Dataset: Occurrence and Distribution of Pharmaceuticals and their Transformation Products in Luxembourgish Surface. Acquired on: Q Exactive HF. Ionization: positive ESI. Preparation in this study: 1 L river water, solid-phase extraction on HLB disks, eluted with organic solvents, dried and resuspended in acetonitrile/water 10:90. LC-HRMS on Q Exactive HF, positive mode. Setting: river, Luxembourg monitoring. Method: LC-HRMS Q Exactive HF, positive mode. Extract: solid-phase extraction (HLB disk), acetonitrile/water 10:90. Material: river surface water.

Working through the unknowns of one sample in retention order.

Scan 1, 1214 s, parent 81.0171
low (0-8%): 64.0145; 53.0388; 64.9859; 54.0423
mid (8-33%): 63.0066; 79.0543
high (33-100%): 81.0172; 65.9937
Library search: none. No confident formula. Precursor loses H2O to 63.0066.

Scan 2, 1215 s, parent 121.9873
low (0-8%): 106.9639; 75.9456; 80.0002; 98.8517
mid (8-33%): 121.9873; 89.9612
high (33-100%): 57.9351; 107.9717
Reads as inorganic or metal-containing ion. Estimated probability 0.80.

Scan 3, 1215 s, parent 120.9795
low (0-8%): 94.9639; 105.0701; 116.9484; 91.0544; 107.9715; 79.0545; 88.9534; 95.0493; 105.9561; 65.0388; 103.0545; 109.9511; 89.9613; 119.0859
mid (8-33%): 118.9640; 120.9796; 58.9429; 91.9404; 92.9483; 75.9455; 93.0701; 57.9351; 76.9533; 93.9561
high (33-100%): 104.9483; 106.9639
Reads as inorganic or metal-containing ion. Estimated probability 0.80.

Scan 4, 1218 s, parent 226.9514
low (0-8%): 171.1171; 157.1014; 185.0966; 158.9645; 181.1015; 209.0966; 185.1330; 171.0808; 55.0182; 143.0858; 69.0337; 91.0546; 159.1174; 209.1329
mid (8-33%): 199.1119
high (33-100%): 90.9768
Likely salt cluster ion: C3HO4F3Na3+. Estimated probability 0.97.

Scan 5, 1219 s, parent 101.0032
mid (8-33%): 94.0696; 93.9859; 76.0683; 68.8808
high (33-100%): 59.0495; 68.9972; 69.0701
Composition C2H6NaOS+; not identified further. Another ion of the same compound would help confirm this.

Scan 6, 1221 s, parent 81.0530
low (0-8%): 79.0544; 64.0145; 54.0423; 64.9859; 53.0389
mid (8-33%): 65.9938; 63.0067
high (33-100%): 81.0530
Ion formula probably C5H6N+. The selected precursor is its M+1 isotope peak.

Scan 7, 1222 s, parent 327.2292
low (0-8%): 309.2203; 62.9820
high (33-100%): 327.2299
Ion formula probably C20H32NaO2+. A better scan would help confirm this. Estimated probability 0.90.
Annotated peaks: 309.2203: C20H30NaO+ loss of H2O; 327.2299: precursor

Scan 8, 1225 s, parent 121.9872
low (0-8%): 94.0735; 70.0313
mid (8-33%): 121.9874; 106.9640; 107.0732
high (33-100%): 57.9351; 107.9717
Reads as inorganic or metal-containing ion. Estimated probability 0.80.

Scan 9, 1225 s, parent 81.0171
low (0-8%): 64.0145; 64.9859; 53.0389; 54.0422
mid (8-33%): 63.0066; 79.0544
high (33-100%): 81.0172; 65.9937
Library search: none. No confident formula. Precursor loses H2O to 63.0066.

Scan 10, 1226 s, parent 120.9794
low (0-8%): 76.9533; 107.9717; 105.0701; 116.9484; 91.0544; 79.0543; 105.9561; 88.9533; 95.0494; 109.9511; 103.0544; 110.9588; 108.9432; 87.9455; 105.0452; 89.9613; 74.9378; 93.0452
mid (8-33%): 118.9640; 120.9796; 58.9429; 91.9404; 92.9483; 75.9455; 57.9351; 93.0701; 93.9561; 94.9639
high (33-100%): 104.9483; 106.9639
Reads as inorganic or metal-containing ion. Estimated probability 0.80.

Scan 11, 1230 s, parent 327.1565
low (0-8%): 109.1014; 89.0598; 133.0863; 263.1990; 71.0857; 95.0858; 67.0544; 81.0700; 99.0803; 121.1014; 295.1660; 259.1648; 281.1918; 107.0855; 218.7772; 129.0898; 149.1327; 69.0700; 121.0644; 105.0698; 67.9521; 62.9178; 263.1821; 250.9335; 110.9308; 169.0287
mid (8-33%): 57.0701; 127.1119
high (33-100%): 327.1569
Ion formula probably C18H24NaO4+. Estimated probability 0.59.
Annotated peaks: 57.0701: C4H9+; 67.0544: C5H7+; 69.0700: C5H9+; 71.0857: C5H11+; 81.0700: C6H9+; 95.0858: C7H11+; 99.0803: C6H11O+; 105.0698: C8H9+; 107.0855: C8H11+; 109.1014: C8H13+; 121.0644: C8H9O+; 121.1014: C9H13+; 127.1119: C8H15O+; 149.1327: C11H17+; 327.1569: precursor

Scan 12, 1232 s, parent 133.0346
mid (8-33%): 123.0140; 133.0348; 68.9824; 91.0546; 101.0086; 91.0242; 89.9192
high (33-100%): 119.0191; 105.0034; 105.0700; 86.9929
Likely magnesium adduct ion: MgC3H9O4+. Estimated probability 0.83.

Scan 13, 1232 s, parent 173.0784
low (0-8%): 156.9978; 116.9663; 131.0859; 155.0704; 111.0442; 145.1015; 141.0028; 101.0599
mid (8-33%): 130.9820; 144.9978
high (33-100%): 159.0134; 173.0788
Ion formula probably C6H14NaO4+. Another ion of the same compound would help confirm this. Much of the strong signal is not assigned to this ion.

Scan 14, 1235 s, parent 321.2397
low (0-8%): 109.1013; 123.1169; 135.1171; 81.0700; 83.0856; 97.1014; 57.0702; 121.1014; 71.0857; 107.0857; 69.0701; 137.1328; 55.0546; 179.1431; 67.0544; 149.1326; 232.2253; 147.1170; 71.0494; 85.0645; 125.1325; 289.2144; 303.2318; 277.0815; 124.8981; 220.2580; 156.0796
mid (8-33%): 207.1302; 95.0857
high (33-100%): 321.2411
Ion formula probably C18H34NaO3+. Another ion of the same compound would help confirm this. Estimated probability 0.59.
Annotated peaks: 55.0546: C4H7+; 57.0702: C4H9+; 67.0544: C5H7+; 69.0701: C5H9+; 71.0494: C4H7O+; 71.0857: C5H11+; 81.0700: C6H9+; 83.0856: C6H11+; 85.0645: C5H9O+; 95.0857: C7H11+; 97.1014: C7H13+; 107.0857: C8H11+; 109.1013: C8H13+; 121.1014: C9H13+; 123.1169: C9H15+; 125.1325: C9H17+; 135.1171: C10H15+; 137.1328: C10H17+; 147.1170: C11H15+; 149.1326: C11H17+; 179.1431: C12H19O+; 289.2144: C17H30NaO2+ loss of CH4O; 321.2411: precursor

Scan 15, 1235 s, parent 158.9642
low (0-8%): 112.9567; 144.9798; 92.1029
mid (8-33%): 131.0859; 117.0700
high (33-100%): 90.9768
Reads as inorganic or metal-containing ion. Estimated probability 0.80.
